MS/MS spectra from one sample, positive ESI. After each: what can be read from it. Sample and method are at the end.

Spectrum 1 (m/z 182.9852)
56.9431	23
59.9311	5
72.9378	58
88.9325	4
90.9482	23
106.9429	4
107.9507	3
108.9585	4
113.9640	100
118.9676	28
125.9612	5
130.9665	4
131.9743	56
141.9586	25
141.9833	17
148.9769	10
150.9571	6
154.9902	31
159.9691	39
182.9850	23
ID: Reads as inorganic or metal-containing ion. Estimated probability 0.80. Retention 14.2 min.

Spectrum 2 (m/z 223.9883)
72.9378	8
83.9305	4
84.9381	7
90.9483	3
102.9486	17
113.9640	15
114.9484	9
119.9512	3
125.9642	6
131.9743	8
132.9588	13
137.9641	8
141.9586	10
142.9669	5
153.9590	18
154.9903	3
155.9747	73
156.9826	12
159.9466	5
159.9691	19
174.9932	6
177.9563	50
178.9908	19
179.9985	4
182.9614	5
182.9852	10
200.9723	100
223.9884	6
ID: Reads as inorganic or metal-containing ion. Estimated probability 0.80. Retention 13.6 min.

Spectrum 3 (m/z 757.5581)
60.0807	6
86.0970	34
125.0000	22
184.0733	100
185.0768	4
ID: [M+H]+ of PC 34:3, C42H78NO8P. What was isolated is the M+1 isotope of that ion. Estimated probability 0.92. Retention 13.6 min.

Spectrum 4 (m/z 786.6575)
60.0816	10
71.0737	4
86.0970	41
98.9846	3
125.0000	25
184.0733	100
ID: Tentatively the lipid SM 40:2;O2 (C45H90N2O6P, [M]+). What was isolated is the M+1 isotope of that ion. Estimated probability 0.54. Retention 13.9 min.

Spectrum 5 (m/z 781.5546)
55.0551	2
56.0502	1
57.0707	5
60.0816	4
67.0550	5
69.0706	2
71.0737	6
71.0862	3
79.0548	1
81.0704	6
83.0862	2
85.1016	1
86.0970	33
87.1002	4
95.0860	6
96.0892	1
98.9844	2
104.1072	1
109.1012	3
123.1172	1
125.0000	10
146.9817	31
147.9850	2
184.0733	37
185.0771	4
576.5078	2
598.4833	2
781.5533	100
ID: Ion formula C42H80NNaO8P+; adduct and structure open. Likely class: Glycerophospholipids. What was isolated is the M+1 isotope of that ion. Estimated probability 0.92. Retention 14.1 min.

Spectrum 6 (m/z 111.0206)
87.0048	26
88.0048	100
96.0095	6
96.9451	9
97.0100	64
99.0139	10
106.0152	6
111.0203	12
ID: Ion formula probably C2H8O3P+. This scan alone may not settle the call. Much of the strong signal is not assigned to this ion. Retention 14.1 min.

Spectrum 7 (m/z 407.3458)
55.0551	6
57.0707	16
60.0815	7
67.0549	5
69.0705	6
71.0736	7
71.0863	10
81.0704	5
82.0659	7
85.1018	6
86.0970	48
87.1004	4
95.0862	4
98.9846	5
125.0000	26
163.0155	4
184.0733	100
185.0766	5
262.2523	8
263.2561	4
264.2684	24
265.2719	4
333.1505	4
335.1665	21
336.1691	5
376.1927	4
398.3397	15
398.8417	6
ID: Fragments with one fitting formula: 86.0970 C5H12N+, 85.1018 C6H13+, 82.0659 C5H8N+, 71.0863 C5H11+, 69.0705 C5H9+, 67.0549 C5H7+, 60.0815 C3H10N+. No confident formula. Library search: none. Retention 13.7 min.

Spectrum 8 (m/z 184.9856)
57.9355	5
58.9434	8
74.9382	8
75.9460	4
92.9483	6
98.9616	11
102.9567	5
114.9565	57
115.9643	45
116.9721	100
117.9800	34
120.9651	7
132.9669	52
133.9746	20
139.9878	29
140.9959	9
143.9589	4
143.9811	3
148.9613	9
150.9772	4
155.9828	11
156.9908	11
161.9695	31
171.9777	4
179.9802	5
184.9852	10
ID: Reads as inorganic or metal-containing ion. Estimated probability 0.80. Retention 13.6 min.

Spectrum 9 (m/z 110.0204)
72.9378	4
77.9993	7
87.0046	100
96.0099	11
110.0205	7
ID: Probably not a sample metabolite as such: magnesium adduct ion, MgC2H4N3O+. Estimated probability 0.92. Retention 13.8 min.

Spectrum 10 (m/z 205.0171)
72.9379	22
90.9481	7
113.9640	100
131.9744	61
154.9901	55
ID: Reads as inorganic or metal-containing ion. Estimated probability 0.80. Retention 13.9 min.

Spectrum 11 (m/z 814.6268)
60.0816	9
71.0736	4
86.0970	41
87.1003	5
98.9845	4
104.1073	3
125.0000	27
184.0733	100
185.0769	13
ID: Fragments with one fitting formula: 86.0970 C5H12N+, 60.0816 C3H10N+. No confident formula. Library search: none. Retention 13.8 min.

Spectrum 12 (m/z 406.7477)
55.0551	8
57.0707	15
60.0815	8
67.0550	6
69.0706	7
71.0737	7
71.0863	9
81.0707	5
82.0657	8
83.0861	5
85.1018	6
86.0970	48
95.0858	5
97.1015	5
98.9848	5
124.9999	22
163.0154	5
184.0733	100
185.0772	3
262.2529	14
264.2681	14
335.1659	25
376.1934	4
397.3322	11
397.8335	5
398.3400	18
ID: Fragments with one fitting formula: 86.0970 C5H12N+, 85.1018 C6H13+, 82.0657 C5H8N+, 71.0863 C5H11+, 69.0706 C5H9+, 67.0550 C5H7+, 60.0815 C3H10N+. No confident formula. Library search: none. Retention 13.6 min.

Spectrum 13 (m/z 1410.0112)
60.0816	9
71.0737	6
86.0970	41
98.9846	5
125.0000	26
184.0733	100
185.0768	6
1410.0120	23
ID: Fragments with one fitting formula: 86.0970 C5H12N+, 60.0816 C3H10N+. No confident formula. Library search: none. Retention 13.7 min.

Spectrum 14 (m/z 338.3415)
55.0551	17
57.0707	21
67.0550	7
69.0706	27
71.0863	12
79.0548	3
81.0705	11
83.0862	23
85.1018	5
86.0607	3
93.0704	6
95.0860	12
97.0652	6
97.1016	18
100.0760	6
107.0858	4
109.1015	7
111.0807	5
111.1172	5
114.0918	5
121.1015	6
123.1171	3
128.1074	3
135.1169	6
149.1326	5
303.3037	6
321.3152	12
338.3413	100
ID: Tentatively the lipid FA 22:1 amide (C22H43NO, [M+H]+). Estimated probability 0.58. Retention 14.2 min.
Peak assignments: 338.3413 C22H44NO+ precursor; 149.1326 C11H17+; 135.1169 C10H15+; 128.1074 C7H14NO+; 123.1171 C9H15+; 121.1015 C9H13+; 114.0918 C6H12NO+; 111.1172 C8H15+; 111.0807 C7H11O+; 109.1015 C8H13+; 107.0858 C8H11+; 100.0760 C5H10NO+; 97.1016 C7H13+; 97.0652 C6H9O+; 95.0860 C7H11+; 93.0704 C7H9+; 86.0607 C4H8NO+; 85.1018 C6H13+; 83.0862 C6H11+; 81.0705 C6H9+; 79.0548 C6H7+; 71.0863 C5H11+; 69.0706 C5H9+; 67.0550 C5H7+; 57.0707 C4H9+; 55.0551 C4H7+

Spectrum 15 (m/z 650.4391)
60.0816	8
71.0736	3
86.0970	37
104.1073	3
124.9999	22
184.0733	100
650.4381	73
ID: Probably PC 25:1;O, C33H65NO9P, as [M]+. Estimated probability 0.70. Retention 13.8 min.
Peak assignments: 650.4381 C33H65NO9P+ precursor; 184.0733 C5H15NO4P+; 124.9999 C2H6O4P+; 86.0970 C5H12N+; 60.0816 C3H10N+

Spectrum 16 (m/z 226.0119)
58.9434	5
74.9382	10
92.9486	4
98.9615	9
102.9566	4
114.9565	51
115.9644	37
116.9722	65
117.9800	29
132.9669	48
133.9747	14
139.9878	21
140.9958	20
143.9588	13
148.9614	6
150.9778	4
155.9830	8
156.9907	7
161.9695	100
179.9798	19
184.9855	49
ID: Reads as inorganic or metal-containing ion. Estimated probability 0.80. Retention 13.8 min.

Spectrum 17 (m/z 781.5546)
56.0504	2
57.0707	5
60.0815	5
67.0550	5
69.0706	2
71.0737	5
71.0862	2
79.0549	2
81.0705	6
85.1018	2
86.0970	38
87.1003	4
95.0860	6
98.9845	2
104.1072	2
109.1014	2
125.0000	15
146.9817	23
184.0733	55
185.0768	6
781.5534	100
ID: Ion formula probably C42H80NNaO8P+. What was isolated is the M+1 isotope of that ion. Estimated probability 0.77. Retention 13.7 min.

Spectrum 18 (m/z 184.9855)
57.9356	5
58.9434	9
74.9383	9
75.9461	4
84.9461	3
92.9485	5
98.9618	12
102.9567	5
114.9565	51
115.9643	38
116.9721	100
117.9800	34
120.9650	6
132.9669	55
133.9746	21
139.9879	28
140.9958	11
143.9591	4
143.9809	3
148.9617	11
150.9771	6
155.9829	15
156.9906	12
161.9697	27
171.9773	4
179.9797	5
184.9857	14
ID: Reads as inorganic or metal-containing ion. Estimated probability 0.80. Retention 14.1 min.

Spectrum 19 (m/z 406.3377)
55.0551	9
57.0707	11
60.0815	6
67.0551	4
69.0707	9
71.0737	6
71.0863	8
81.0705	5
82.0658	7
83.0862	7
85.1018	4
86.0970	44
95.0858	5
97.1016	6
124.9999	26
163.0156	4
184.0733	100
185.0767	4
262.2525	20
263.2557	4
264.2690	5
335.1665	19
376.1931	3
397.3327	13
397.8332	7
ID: Fragments with one fitting formula: 97.1016 C7H13+, 86.0970 C5H12N+, 83.0862 C6H11+, 82.0658 C5H8N+, 81.0705 C6H9+, 71.0863 C5H11+, 69.0707 C5H9+, 60.0815 C3H10N+, 57.0707 C4H9+. No confident formula. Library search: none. Retention 14.0 min.

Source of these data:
Source: Homo sapiens
Study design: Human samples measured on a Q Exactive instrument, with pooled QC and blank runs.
Method: Q Exactive
Data set: data grenoble-08-06-2020-blabla
Tags: chu
